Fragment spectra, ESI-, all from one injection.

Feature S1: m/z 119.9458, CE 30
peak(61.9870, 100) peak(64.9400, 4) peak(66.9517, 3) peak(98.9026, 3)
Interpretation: Reads as inorganic or metal-containing ion. (p = 0.65). tR 858 s.

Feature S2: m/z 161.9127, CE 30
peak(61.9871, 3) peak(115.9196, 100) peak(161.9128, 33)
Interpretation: Reads as inorganic or metal-containing ion. This scan alone may not settle the call. (p = 0.75). tR 859 s.

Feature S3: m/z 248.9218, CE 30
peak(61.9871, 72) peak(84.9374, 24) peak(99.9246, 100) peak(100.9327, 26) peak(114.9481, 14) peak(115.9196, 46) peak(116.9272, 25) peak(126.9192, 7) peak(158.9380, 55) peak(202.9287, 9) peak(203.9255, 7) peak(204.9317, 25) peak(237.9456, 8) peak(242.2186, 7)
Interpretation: Reads as inorganic or metal-containing ion. (p = 0.80). tR 864 s.

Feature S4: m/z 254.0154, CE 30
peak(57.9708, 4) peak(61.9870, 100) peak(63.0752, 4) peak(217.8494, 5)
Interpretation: Reads as inorganic or metal-containing ion. (p = 0.65). tR 865 s.

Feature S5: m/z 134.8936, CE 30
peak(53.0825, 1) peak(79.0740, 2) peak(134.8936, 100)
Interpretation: Reads as inorganic or metal-containing ion. This scan alone may not settle the call. (p = 0.66). tR 864 s.

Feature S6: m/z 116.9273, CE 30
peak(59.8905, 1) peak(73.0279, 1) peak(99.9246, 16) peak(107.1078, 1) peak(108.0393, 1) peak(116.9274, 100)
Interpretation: Reads as inorganic or metal-containing ion. (p = 0.65). tR 862 s.

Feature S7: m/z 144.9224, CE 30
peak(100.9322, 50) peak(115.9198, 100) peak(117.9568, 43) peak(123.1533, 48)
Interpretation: Reads as inorganic or metal-containing ion. (p = 0.65). tR 864 s.

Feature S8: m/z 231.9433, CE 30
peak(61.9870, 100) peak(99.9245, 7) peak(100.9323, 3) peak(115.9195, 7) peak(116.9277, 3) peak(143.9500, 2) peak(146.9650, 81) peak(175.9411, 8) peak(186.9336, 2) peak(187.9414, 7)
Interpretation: Reads as inorganic or metal-containing ion. (p = 0.80). tR 867 s.

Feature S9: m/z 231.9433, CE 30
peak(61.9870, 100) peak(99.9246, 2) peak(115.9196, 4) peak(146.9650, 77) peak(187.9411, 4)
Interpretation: Reads as inorganic or metal-containing ion. (p = 0.80). tR 860 s.

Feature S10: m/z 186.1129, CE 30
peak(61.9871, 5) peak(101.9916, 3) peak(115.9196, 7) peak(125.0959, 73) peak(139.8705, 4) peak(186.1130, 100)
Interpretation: Best ion formula, uncertain: C9H16NO3-. (p = 0.76). tR 872 s.
Ranked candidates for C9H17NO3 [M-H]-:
- 0.12 9-amino-9-oxononanoic acid, NC(=O)CCCCCCCC(=O)O
- 0.88 none of these
Assigned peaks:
- 186.1130 = C9H16NO3- (precursor)
- 125.0959 = C8H13O- (CH3NO2 lost)

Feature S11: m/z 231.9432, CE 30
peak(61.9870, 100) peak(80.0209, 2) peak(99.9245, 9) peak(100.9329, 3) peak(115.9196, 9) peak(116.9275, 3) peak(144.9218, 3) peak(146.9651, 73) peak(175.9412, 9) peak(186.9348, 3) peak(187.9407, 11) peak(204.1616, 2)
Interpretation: Reads as inorganic or metal-containing ion. (p = 0.80). tR 870 s.

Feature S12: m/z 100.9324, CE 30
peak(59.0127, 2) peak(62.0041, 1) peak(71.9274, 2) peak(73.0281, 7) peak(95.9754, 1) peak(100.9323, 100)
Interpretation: Unassigned. tR 873 s.

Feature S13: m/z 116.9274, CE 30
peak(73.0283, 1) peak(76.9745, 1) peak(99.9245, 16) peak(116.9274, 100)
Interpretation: Reads as inorganic or metal-containing ion. This scan alone may not settle the call. (p = 0.77). tR 865 s.

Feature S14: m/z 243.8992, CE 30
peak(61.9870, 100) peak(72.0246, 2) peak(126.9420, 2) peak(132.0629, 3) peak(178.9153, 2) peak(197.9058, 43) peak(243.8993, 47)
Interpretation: Reads as inorganic or metal-containing ion. This scan alone may not settle the call. (p = 0.78). tR 865 s.

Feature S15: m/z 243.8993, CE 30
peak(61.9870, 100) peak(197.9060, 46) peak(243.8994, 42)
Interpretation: Reads as inorganic or metal-containing ion. This scan alone may not settle the call. (p = 0.78). tR 862 s.

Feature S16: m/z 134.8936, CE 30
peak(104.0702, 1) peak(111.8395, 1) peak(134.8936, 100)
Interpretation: Reads as inorganic or metal-containing ion. This scan alone may not settle the call. (p = 0.66). tR 857 s.

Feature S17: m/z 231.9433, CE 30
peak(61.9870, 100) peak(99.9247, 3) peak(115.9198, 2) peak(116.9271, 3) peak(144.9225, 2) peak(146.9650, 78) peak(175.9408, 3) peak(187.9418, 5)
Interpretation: Reads as inorganic or metal-containing ion. (p = 0.80). tR 863 s.

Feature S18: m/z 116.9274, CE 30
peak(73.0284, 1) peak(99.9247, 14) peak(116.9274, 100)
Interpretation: Reads as inorganic or metal-containing ion. This scan alone may not settle the call. (p = 0.76). tR 858 s.

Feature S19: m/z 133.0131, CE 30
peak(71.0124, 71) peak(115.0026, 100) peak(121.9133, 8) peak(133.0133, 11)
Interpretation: Ion formula C4H5O5-; adduct and structure open. This scan alone may not settle the call. (p = 0.92). tR 869 s.
Assigned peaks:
- 133.0133 = C4H5O5- (precursor)
- 115.0026 = C4H3O4- (H2O lost)
- 71.0124 = C3H3O2- (CH2O3 lost)

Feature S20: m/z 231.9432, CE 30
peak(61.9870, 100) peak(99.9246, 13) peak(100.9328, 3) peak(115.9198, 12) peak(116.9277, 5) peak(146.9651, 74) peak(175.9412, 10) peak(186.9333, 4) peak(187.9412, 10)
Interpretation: Reads as inorganic or metal-containing ion. (p = 0.80). tR 874 s.

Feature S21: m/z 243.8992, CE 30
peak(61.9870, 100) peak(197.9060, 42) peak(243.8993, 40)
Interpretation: Reads as inorganic or metal-containing ion. This scan alone may not settle the call. (p = 0.78). tR 858 s.

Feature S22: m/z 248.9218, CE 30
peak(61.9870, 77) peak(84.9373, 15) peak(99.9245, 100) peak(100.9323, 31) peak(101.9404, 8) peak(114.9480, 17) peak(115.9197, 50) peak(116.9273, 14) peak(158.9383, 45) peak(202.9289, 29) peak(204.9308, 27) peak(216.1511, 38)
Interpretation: Reads as inorganic or metal-containing ion. (p = 0.80). tR 861 s.

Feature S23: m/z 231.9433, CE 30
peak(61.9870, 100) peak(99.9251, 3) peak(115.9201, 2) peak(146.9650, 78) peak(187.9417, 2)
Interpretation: Reads as inorganic or metal-containing ion. (p = 0.80). tR 857 s.

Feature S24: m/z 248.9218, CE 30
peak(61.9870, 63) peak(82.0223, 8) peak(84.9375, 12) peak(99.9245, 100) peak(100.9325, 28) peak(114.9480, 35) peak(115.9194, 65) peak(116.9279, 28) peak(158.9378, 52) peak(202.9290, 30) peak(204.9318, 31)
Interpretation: Reads as inorganic or metal-containing ion. (p = 0.80). tR 857 s.

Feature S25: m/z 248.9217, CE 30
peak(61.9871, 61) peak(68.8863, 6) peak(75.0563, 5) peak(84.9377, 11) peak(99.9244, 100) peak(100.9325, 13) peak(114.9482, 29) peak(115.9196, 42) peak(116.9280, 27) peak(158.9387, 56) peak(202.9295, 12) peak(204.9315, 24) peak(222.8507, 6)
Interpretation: Reads as inorganic or metal-containing ion. (p = 0.80). tR 871 s.

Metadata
Organism: Arabidopsis thaliana
Instrument: Thermo Q Exactive HF hybrid Orbitrap
Preparation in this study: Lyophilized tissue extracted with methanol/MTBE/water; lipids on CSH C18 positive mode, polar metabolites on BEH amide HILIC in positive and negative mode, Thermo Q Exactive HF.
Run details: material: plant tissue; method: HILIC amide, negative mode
Project: Arabidopsis Nit1 knockout metabolomics
Accession: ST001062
